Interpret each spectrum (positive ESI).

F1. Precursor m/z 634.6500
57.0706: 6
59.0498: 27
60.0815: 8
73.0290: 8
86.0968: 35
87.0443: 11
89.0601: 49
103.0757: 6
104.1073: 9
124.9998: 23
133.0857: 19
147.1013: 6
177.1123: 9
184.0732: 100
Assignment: Low-mass fragments fit 104.1073 C5H14NO+, 89.0601 C4H9O2+, 87.0443 C4H7O2+, 86.0968 C5H12N+, 73.0290 C3H5O2+, 60.0815 C3H10N+, 59.0498 C3H7O+, 57.0706 C4H9+. Often a marker: 89.0601 (polyethylene glycol unit); isomers are possible. No confident formula. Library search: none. Retention 7.4 min.

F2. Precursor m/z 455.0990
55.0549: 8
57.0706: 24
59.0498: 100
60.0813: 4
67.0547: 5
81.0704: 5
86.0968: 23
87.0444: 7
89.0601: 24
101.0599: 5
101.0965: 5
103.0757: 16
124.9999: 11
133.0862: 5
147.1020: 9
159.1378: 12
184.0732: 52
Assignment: Low-mass fragments fit 89.0601 C4H9O2+, 87.0444 C4H7O2+, 86.0968 C5H12N+, 81.0704 C6H9+, 67.0547 C5H7+, 59.0498 C3H7O+, 57.0706 C4H9+, 55.0549 C4H7+. Often a marker: 89.0601 (polyethylene glycol unit); isomers are possible. No confident formula. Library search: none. Retention 7.4 min.

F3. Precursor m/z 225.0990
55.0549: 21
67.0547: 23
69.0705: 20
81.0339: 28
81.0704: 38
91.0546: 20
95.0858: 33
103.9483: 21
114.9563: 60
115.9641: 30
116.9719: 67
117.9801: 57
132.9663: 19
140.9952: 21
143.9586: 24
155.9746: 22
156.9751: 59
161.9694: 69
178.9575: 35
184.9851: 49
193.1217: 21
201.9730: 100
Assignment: Likely inorganic or metal-containing ion. This scan alone may not settle the call. (p = 0.78). Retention 7.4 min.

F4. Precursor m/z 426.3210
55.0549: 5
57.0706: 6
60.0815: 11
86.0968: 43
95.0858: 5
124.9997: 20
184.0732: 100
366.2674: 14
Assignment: Low-mass fragments fit 95.0858 C7H11+, 86.0968 C5H12N+, 60.0815 C3H10N+, 57.0706 C4H9+. No confident formula. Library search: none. Retention 7.4 min.

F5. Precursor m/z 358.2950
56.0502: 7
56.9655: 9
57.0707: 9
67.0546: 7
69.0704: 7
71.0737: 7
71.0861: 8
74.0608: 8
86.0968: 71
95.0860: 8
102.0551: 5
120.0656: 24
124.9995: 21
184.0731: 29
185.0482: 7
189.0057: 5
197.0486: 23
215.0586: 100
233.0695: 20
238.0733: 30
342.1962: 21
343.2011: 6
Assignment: Ion formula probably C20H40NO4+. This scan alone may not settle the call. Retention 7.4 min.

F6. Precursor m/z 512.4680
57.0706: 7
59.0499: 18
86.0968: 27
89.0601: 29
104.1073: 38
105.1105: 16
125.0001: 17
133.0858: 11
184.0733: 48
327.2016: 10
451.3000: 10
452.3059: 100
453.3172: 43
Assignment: Low-mass fragments fit 104.1073 C5H14NO+, 89.0601 C4H9O2+, 86.0968 C5H12N+, 59.0499 C3H7O+, 57.0706 C4H9+. Often a marker: 104.1073 (choline), 89.0601 (polyethylene glycol unit); isomers are possible. No confident formula. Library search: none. Retention 7.5 min.

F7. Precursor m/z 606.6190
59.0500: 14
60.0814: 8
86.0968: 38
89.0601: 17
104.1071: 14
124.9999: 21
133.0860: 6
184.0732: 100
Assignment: Low-mass fragments fit 104.1071 C5H14NO+, 89.0601 C4H9O2+, 86.0968 C5H12N+, 60.0814 C3H10N+, 59.0500 C3H7O+. Often a marker: 89.0601 (polyethylene glycol unit); isomers are possible. No confident formula. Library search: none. Retention 7.5 min.

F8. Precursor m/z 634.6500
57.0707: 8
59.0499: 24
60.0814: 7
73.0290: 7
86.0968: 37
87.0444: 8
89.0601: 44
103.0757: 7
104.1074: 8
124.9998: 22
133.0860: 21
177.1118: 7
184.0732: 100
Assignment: Low-mass fragments fit 104.1074 C5H14NO+, 89.0601 C4H9O2+, 87.0444 C4H7O2+, 86.0968 C5H12N+, 73.0290 C3H5O2+, 60.0814 C3H10N+, 59.0499 C3H7O+, 57.0707 C4H9+. Often a marker: 89.0601 (polyethylene glycol unit); isomers are possible. No confident formula. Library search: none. Retention 7.5 min.

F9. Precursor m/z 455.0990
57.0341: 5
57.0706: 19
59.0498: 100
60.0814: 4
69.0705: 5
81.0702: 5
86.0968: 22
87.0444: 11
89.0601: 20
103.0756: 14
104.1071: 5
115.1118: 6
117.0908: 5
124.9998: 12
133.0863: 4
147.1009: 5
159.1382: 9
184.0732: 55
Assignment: Low-mass fragments fit 89.0601 C4H9O2+, 87.0444 C4H7O2+, 86.0968 C5H12N+, 81.0702 C6H9+, 69.0705 C5H9+, 59.0498 C3H7O+, 57.0706 C4H9+, 57.0341 C3H5O+. Often a marker: 89.0601 (polyethylene glycol unit); isomers are possible. No confident formula. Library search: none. Retention 7.5 min.

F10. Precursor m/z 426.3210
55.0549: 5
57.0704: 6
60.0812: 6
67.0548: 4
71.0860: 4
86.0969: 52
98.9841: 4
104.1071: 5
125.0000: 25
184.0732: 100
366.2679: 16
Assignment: Low-mass fragments fit 86.0969 C5H12N+, 60.0812 C3H10N+, 57.0704 C4H9+, 55.0549 C4H7+. No confident formula. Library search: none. Retention 7.5 min.

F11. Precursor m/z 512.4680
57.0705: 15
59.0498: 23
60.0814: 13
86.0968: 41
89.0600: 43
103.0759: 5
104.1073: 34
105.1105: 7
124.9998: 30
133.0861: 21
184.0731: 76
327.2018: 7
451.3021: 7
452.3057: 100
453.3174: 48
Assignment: Low-mass fragments fit 104.1073 C5H14NO+, 89.0600 C4H9O2+, 86.0968 C5H12N+, 60.0814 C3H10N+, 59.0498 C3H7O+, 57.0705 C4H9+. Often a marker: 104.1073 (choline), 89.0600 (polyethylene glycol unit); isomers are possible. No confident formula. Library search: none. Retention 7.5 min.

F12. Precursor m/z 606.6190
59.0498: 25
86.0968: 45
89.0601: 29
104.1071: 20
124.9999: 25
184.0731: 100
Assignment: Low-mass fragments fit 104.1071 C5H14NO+, 89.0601 C4H9O2+, 86.0968 C5H12N+, 59.0498 C3H7O+. Often a marker: 104.1071 (choline), 89.0601 (polyethylene glycol unit); isomers are possible. No confident formula. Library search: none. Retention 7.5 min.

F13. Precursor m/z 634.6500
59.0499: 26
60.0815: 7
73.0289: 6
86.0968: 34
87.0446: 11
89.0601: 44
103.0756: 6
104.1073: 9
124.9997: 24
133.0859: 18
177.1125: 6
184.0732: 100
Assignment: Low-mass fragments fit 104.1073 C5H14NO+, 89.0601 C4H9O2+, 87.0446 C4H7O2+, 86.0968 C5H12N+, 73.0289 C3H5O2+, 60.0815 C3H10N+, 59.0499 C3H7O+. Often a marker: 89.0601 (polyethylene glycol unit); isomers are possible. No confident formula. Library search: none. Retention 7.5 min.

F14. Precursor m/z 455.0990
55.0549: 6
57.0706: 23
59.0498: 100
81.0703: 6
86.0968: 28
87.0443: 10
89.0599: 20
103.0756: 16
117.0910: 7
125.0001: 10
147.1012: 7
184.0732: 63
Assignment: Low-mass fragments fit 89.0599 C4H9O2+, 87.0443 C4H7O2+, 86.0968 C5H12N+, 81.0703 C6H9+, 59.0498 C3H7O+, 57.0706 C4H9+, 55.0549 C4H7+. Often a marker: 89.0599 (polyethylene glycol unit); isomers are possible. No confident formula. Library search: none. Retention 7.5 min.

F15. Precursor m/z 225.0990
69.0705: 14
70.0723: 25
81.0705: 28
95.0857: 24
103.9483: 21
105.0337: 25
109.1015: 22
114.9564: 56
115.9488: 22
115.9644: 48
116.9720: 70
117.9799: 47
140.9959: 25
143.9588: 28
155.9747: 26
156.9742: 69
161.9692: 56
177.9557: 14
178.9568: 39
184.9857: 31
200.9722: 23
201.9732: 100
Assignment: Likely inorganic or metal-containing ion. This scan alone may not settle the call. (p = 0.78). Retention 7.5 min.

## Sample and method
Mass spectrometer: Q Exactive
Preparation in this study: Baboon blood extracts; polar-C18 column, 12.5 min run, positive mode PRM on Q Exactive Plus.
Run type: pooled QC
Method: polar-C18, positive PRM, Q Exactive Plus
Data set: Massive UTEP BB Pos PRM 04192019
MassIVE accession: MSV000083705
